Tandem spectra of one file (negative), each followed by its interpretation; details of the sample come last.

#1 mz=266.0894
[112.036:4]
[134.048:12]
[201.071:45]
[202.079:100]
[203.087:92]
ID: Tentative composition C10H12N5O4-. Some main peaks are unassigned, so the spectrum may be mixed. Retention 351 s. Collision energy 50.

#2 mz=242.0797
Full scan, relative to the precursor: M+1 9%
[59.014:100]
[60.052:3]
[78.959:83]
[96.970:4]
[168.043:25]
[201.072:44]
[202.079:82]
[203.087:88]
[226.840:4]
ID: Tentative composition C7H17NO6P-. Some main peaks are unassigned, so the spectrum may be mixed. Retention 351 s. Collision energy 50.

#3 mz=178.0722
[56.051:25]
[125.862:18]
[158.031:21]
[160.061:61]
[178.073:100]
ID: C6H12NO5-; most likely C6H13NO5 as [M-H]-. No structure assigned. Retention 352 s. Collision energy 30.
Fragment ions: 56.051 = C3H6N- | 160.061 = C6H10NO4- (loss of H2O) | 178.073 = precursor

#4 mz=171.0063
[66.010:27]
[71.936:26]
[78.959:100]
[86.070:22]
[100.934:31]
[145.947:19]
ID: Composition C3H8O6P-; not identified further. The spectrum may be mixed. Retention 352 s. Collision energy 20.

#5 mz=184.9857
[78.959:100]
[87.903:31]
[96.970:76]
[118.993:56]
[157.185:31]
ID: [M-H]- of C3H7O7P; a weak lead is 3-phosphoglyceric acid, O=C(O)C(O)COP(=O)(O)O or something close to it. The spectrum may be mixed. Retention 352 s. Collision energy 50.
Possible structures for C3H7O7P [M-H]- (probability): 43% 3-phosphoglyceric acid, O=C(O)C(O)COP(=O)(O)O | 18% 2-phosphoglyceric acid, O=C(O)C(CO)OP(=O)(O)O | 39% none of these
Fragment ions: 78.959 = O3P- | 96.970 = H2O4P- (loss of C3H4O3)

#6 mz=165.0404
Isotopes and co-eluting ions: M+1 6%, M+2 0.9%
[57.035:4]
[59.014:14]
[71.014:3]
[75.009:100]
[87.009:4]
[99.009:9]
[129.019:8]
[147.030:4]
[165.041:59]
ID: Likely Xylonic acid, O=C(O)C(O)C(O)C(O)CO (C5H10O6, [M-H]-). Retention 352 s. Collision energy 40.
Possible structures for C5H10O6 [M-H]- (probability): 78% Xylonic acid, O=C(O)C(O)C(O)C(O)CO | 22% none of these
Fragment ions: 57.035 = C3H5O- | 59.014 = C2H3O2- acetate or sugar cross-ring ion | 75.009 = C2H3O3- (loss of C3H6O3) | 87.009 = C3H3O3- (loss of C2H6O3) | 99.009 = C4H3O3- (loss of CH6O3) | 129.019 = C5H5O4- (loss of 2 H2O) | 147.030 = C5H7O5- (loss of H2O) | 165.041 = precursor

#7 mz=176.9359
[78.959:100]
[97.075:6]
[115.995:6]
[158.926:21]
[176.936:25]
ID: Likely inorganic or metal-containing ion. Retention 353 s. Collision energy 40.

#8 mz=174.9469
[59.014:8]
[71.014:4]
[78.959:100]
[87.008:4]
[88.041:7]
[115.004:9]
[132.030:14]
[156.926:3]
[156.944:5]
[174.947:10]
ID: Likely inorganic or metal-containing ion. Retention 353 s. Collision energy 40.

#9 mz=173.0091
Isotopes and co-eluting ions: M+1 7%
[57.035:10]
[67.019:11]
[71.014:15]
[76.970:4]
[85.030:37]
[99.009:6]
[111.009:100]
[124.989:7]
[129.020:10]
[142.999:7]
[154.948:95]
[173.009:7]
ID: C6H5O6-; most likely C6H6O6 as [M-H]-. No structure assigned. Retention 354 s. Collision energy 40.
Possible structures (probability): 6% 5-oxooxolane-2,3-dicarboxylic acid, O=C1CC(C(=O)O)C(C(=O)O)O1 as [M-H]- | 5% O=C1OC2C(O)C(=O)OC2C1O as [M-H]- | 4% 3-(carboxymethyl)-4-oxooxetane-2-carboxylic acid, O=C(O)CC1C(=O)OC1C(=O)O as [M-H]- | 4% Citric acid, O=C(O)CC(O)(CC(=O)O)C(=O)O as [M-H-H2O]- | 81% none of these
Fragment ions: 57.035 = C3H5O- | 67.019 = C4H3O- | 71.014 = C3H3O2- | 85.030 = C4H5O2- (loss of C2O4) | 99.009 = C4H3O3- (loss of C2H2O3) | 111.009 = C5H3O3- (loss of CH2O3) | 129.020 = C5H5O4- (loss of CO2) | 142.999 = C5H3O5- (loss of CH2O) | 173.009 = precursor

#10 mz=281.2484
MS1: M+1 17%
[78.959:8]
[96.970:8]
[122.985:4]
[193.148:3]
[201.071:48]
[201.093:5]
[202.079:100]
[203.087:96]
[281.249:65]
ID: Composition C18H33O2-; not identified further. Some main peaks are unassigned, so the spectrum may be mixed. Retention 354 s. Collision energy 40.

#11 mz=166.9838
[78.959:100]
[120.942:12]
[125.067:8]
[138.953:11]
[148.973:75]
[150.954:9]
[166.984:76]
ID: Likely inorganic or metal-containing ion. Retention 355 s. Collision energy 40.

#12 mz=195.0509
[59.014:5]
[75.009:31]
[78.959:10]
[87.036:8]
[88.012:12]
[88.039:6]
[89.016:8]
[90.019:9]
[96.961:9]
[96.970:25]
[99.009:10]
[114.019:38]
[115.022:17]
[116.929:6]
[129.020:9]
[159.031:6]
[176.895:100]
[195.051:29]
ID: Tentative composition C6H11O7-. This scan alone may not settle the call. The spectrum may be mixed. Retention 355 s. Collision energy 30.

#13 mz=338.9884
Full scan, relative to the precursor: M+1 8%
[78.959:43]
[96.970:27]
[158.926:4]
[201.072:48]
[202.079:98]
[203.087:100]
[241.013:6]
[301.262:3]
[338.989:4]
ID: Tentative composition C6H13O12P2-. Some main peaks are unassigned, so the spectrum may be mixed. Retention 356 s. Collision energy 50.

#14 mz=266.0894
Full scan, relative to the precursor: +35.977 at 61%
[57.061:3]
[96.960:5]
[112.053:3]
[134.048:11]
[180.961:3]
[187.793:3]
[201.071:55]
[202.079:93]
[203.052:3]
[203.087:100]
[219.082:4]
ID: Tentative composition C10H12N5O4-. Some main peaks are unassigned, so the spectrum may be mixed. Retention 356 s. Collision energy 50.

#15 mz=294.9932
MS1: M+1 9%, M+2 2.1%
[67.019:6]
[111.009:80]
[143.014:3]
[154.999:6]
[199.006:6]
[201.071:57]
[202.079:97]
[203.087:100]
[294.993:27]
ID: By mass alone: 111.009 C5H3O3-, 67.019 C4H3O-. Retention 356 s. Collision energy 40.

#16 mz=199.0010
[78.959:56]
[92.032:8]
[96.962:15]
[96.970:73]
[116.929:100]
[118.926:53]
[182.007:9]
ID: Composition C4H8O7P-; not identified further. The spectrum may be mixed. Retention 357 s. Collision energy 30.

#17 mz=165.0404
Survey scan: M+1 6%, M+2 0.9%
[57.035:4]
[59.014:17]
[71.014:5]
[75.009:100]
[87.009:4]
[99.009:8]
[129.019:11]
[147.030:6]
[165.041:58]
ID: Likely Xylonic acid, O=C(O)C(O)C(O)C(O)CO (C5H10O6, [M-H]-). Likely class: Organooxygen compounds. Retention 359 s. Collision energy 40.
Possible structures for C5H10O6 [M-H]- (probability): 78% Xylonic acid, O=C(O)C(O)C(O)C(O)CO | 22% none of these
Fragment ions: 57.035 = C3H5O- | 59.014 = C2H3O2- acetate or sugar cross-ring ion | 71.014 = C3H3O2- (loss of C2H6O4) | 75.009 = C2H3O3- (loss of C3H6O3) | 99.009 = C4H3O3- (loss of CH6O3) | 129.019 = C5H5O4- (loss of 2 H2O) | 147.030 = C5H7O5- (loss of H2O) | 165.041 = precursor

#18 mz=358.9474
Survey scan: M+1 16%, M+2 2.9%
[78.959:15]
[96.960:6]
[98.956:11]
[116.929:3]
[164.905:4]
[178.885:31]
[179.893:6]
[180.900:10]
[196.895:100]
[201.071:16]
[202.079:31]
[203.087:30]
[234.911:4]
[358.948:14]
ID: Likely inorganic or metal-containing ion. Retention 359 s. Collision energy 40.

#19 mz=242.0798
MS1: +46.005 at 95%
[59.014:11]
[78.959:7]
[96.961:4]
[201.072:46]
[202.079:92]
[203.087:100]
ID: Tentative composition C7H17NO6P-. This scan alone may not settle the call. Some main peaks are unassigned, so the spectrum may be mixed. Retention 361 s. Collision energy 50.

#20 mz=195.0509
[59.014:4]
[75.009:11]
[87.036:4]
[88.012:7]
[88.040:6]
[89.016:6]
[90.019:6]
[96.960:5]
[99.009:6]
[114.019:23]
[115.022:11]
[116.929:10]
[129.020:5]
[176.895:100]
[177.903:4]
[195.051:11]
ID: Tentative composition C6H11O7-. The spectrum may be mixed. Retention 361 s. Collision energy 30.

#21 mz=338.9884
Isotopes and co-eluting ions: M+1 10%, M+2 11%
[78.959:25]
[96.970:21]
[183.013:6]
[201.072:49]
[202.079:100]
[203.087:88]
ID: Tentative composition C6H13O12P2-. Some main peaks are unassigned, so the spectrum may be mixed. Retention 361 s. Collision energy 50.

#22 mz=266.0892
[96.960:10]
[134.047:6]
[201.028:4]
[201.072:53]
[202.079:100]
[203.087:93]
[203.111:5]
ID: Tentative composition C10H12N5O4-. Some main peaks are unassigned, so the spectrum may be mixed. The spectrum may be mixed. Retention 362 s. Collision energy 50.

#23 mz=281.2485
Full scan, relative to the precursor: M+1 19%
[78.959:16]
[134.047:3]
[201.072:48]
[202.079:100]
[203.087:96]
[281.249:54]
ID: Composition C18H33O2-; not identified further. Some main peaks are unassigned, so the spectrum may be mixed. Retention 363 s. Collision energy 40.

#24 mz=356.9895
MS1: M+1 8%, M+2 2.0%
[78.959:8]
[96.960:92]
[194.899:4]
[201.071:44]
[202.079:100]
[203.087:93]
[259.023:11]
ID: Composition C8H11N2O10P2-; not identified further. This ion alone may not settle the call. Some main peaks are unassigned, so the spectrum may be mixed. Retention 363 s. Collision energy 40.

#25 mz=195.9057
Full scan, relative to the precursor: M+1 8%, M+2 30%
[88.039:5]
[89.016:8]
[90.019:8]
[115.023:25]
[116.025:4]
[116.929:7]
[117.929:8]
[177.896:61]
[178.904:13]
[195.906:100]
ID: Likely inorganic or metal-containing ion. Retention 363 s. Collision energy 40.

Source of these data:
Mass spectrometer: Thermo Orbitrap Exploris 120
This injection: run type: pooled QC; chromatography: HILIC; Premier ZHILIC column (2.1 × 100 mm, 1.7 μm); material: Colon
Title: In Vivo Metabolic Flux Analysis of Glycolysis and the Pentose Phosphate Pathway Using U-¹³C-Glucose Stable Isotope Tracing
Repository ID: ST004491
